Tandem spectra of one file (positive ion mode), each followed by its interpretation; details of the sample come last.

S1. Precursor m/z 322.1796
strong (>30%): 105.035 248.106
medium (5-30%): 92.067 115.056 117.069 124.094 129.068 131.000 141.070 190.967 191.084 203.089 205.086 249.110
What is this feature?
Ion formula probably C21H24NO2+. Some main peaks are unassigned, so the spectrum may be mixed. Eluted at 368 s.

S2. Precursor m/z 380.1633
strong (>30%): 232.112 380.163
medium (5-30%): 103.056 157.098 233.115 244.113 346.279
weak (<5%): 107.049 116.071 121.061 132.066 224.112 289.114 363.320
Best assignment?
Tentative formulas, best first: C18H26N3O4S+, score 0.14. Eluted at 298 s.

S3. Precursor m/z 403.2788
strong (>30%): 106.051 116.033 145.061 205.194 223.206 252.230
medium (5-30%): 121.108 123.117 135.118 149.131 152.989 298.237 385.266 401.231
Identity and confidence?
Tentative formulas, best first: C20H39N2O6+, score 0.60. If right, neutral C20H38N2O6, [M+H]+. Assuming C20H39N2O6+: assigned ions: 385.266 C20H37N2O5+, 298.237 C17H32NO3+, 252.230 C16H30NO+, 223.206 C15H27O+, 205.194 C15H25+, 149.131 C11H17+, 145.061 C5H9N2O3+, 123.117 C9H15+, 116.033 C4H6NO3+, 106.051 C3H8NO3+. Eluted at 352 s.

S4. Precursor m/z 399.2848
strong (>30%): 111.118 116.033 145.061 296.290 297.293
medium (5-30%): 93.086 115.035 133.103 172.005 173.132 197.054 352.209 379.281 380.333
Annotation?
Mass differences fit HF to 379.281. Fragments with one fitting formula: 116.033 C4H6NO3+. Eluted at 375 s.

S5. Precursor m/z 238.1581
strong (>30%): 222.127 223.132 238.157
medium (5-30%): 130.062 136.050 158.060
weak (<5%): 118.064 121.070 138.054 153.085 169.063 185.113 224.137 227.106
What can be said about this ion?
Ion formula probably C17H20N+. Eluted at 225 s.

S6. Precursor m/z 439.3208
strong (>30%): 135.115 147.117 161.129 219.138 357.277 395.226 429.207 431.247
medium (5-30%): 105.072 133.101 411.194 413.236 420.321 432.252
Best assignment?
Ion formula probably C29H43O3+. Some main peaks are unassigned, so the spectrum may be mixed. Eluted at 324 s.

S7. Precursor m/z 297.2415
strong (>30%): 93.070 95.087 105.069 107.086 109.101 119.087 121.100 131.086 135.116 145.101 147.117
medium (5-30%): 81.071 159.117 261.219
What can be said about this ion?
Composition C18H33O3+; not identified further. Estimated probability 0.99. Eluted at 334 s.
Peak formulas, by exact mass: 93.070 = C7H9+; 105.069 = C8H9+; 107.086 = C8H11+; 109.101 = C8H13+; 121.100 = C9H13+; 131.086 = C10H11+; 135.116 = C10H15+; 145.101 = C11H13+; 147.117 = C11H15+; 159.117 = C12H15+; 261.219 = C18H29O+ (loss of 2 H2O)

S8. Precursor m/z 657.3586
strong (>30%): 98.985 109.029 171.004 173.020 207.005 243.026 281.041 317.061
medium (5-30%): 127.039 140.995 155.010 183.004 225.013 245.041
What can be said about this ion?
Tentative formulas, best first: C35H54NaO10+, score 0.10. Eluted at 416 s.

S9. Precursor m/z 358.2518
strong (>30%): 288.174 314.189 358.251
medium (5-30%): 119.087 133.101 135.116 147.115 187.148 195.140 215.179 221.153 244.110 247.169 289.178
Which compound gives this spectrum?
Fragments with one fitting formula: 133.101 C10H13+. Eluted at 356 s.

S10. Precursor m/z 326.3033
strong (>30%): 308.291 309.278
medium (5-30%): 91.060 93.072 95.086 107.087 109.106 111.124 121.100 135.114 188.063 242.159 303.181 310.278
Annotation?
Composition C20H40NO2+; not identified further. Eluted at 454 s.

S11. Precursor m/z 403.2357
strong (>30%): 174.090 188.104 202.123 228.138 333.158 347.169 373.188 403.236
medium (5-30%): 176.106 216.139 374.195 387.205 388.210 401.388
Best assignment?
Possibly a dimer of the ion at 202.123. Tentative formulas, best first: C18H35N4O4S+, score 0.18. Eluted at 449 s.

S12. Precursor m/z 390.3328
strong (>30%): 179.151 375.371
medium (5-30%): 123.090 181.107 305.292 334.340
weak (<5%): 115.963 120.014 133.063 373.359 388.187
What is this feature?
Composition C23H45NNaO2+; not identified further. Another ion of the same compound would help confirm this. Some main peaks are unassigned, so the spectrum may be mixed. Eluted at 442 s.

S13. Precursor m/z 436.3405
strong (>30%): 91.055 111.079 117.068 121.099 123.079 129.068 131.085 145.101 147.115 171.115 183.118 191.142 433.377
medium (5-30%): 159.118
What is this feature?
Ion C26H46NO4+, likely [M+NH4]+ of C26H42O4; structure open. Eluted at 442 s.

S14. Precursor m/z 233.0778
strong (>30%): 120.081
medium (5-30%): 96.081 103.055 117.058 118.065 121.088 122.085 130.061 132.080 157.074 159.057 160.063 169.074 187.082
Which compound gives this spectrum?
Fragments with one fitting formula: 103.055 C8H7+, 96.081 C6H10N+. Eluted at 217 s.

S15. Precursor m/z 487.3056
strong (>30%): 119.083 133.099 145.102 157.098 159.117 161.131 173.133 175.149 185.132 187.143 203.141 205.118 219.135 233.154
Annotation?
Composition C29H43O6+; not identified further. Eluted at 304 s.

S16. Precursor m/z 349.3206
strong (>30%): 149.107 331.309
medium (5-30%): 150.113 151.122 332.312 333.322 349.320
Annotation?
Ion C22H41N2O+, likely [M+H]+ of C22H40N2O; structure open. Estimated probability 0.84. Eluted at 387 s.
Peak formulas, by exact mass: 149.107 = C9H13N2+; 151.122 = C9H15N2+; 331.309 = C22H39N2+ (loss of H2O); 349.320 = C22H41N2O+ (precursor)

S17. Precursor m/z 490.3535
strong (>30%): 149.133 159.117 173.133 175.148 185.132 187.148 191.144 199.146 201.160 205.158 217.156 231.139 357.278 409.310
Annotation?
Ion C29H48NO5+, likely [M+NH4]+ of C29H44O5; structure open. Estimated probability 0.88. Eluted at 312 s.
Peak formulas, by exact mass: 149.133 = C11H17+; 159.117 = C12H15+; 173.133 = C13H17+; 175.148 = C13H19+; 185.132 = C14H17+; 187.148 = C14H19+; 191.144 = C13H19O+; 199.146 = C15H19+; 205.158 = C14H21O+; 231.139 = C15H19O2+; 357.278 = C24H37O2+; 409.310 = C28H41O2+ (loss of CH7NO3)

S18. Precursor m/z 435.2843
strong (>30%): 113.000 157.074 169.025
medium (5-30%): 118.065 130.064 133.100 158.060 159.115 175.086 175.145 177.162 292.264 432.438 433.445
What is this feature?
Ion C22H44O6P+, likely [M+H]+ of C22H43O6P; structure open. A better scan would help confirm this. Estimated probability 0.84. Eluted at 482 s.
Structure candidates for C22H43O6P [M+H]+, most likely first: 0.12 CCCCCCCCC=CCCCCCCC=COCC(O)COP(=O)(O)OC (in silico); 0.88 other
Peak formulas, by exact mass: 113.000 = CH6O4P+; 133.100 = C10H13+; 159.115 = C12H15+; 169.025 = C4H10O5P+; 177.162 = C13H21+

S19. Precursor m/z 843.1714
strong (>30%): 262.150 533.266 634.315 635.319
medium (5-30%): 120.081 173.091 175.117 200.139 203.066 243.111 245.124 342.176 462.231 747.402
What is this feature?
Fragments with one fitting formula: 120.081 C8H10N+. Possible markers: 120.081 (phenylalanine immonium). Eluted at 234 s.

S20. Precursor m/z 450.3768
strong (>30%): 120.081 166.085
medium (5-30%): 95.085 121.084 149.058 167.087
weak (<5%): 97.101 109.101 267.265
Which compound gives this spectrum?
Ion formula probably C24H52NO6+. Another ion of the same compound would help confirm this. Estimated probability 0.68. Eluted at 431 s.
Peak formulas, by exact mass: 95.085 = C7H11+; 97.101 = C7H13+; 109.101 = C8H13+; 149.058 = C9H9O2+; 166.085 = C9H12NO2+

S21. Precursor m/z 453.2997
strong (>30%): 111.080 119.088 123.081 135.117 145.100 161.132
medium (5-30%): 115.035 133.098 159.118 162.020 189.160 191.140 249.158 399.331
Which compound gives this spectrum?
Composition C29H41O4+; not identified further. A better scan would help confirm this. Eluted at 410 s.

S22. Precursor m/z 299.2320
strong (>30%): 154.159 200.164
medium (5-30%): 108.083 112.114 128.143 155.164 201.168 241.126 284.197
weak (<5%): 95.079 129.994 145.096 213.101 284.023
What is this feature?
Tentative formulas, best first: C16H31N2O3+, score 0.54. If right, neutral C16H30N2O3, [M+H]+. Assuming C16H31N2O3+: main product ions: 200.164 C11H22NO2+, 154.159 C10H20N+, 145.096 C6H13N2O2+, 128.143 C8H18N+. Eluted at 258 s.

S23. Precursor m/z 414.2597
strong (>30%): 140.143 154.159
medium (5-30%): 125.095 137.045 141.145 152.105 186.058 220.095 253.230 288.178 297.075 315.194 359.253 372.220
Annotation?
Fragments with one fitting formula: 154.159 C10H20N+, 140.143 C9H18N+. Eluted at 248 s.

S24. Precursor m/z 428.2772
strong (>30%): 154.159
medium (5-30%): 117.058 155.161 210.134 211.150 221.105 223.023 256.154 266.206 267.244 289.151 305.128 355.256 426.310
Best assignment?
Fragments with one fitting formula: 154.159 C10H20N+. Eluted at 267 s.

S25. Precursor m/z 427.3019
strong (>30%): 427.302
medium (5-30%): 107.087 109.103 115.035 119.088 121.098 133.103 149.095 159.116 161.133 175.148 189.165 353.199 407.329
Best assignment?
Fragments with one fitting formula: 161.133 C12H17+. Eluted at 391 s.

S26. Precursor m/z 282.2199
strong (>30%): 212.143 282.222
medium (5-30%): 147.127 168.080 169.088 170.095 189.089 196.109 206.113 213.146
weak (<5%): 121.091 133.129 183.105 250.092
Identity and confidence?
Ion C20H28N+, likely [M+H]+ of C20H27N; structure open. Estimated probability 0.78. Eluted at 299 s.
Peak formulas, by exact mass: 168.080 = C12H10N+; 170.095 = C12H12N+; 212.143 = C15H18N+ (loss of C5H10); 282.222 = C20H28N+ (precursor)

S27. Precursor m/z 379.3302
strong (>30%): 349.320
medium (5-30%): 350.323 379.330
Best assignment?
Mass differences fit CH2O to 349.320. Tentative formulas, best first: C23H43N2O2+, score 0.68. If right, neutral C23H42N2O2, [M+H]+. Eluted at 403 s.

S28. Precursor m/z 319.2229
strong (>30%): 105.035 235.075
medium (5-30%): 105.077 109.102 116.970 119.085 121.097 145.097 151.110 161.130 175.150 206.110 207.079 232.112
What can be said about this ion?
Fragments with one fitting formula: 119.085 C9H11+, 109.102 C8H13+. Eluted at 392 s.

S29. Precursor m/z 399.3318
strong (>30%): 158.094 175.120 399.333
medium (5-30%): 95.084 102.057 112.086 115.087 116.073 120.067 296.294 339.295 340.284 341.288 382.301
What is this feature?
Ion C21H43N4O3+, likely [M+H]+ of C21H42N4O3; structure open. Class: Carboxylic acids and derivatives. Estimated probability 0.80. Eluted at 351 s.
Peak formulas, by exact mass: 112.086 = C5H10N3+; 115.087 = C5H11N2O+; 296.294 = C19H38NO+; 340.284 = C20H38NO3+ (loss of CH5N3); 399.333 = C21H43N4O3+ (precursor)

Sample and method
Organism or sample type: Mus musculus
Instrument: impact
This injection: extract: methanol-water (1:1); material: caecum tissue; method: C18 RP-UHPLC, Bruker Maxis Impact, positive ESI; health: healthy
Study: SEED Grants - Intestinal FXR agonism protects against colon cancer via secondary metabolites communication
